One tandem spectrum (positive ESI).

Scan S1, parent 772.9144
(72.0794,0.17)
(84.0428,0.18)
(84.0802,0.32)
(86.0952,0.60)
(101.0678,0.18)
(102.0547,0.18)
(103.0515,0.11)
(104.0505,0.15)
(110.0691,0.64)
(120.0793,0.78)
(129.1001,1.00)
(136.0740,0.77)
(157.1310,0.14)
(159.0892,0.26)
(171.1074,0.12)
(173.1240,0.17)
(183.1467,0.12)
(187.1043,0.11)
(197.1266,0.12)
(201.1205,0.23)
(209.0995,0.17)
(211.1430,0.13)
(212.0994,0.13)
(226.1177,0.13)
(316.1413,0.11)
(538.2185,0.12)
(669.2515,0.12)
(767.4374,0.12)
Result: Small ions: 102.0547 C4H8NO2+, 86.0952 C5H12N+, 84.0802 C5H10N+, 72.0794 C4H10N+. Formula: undetermined. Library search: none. Retention time: 4.9 min.

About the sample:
Sample origin: Homo sapiens
Mass spectrometer: impact
Study design: Metabolomics of intestinal biopsies from people with inflammatory bowel disease (IBD), sampled at several time points. Runs include blanks, solvent tests, standard mixes and a pooled QC alongside the biopsy samples.
Sample metadata: material: intestinal biopsy; clinical group: inflammatory bowel disease
Keywords: IBD, Biopsy, GNPS, metabolomics
Accession: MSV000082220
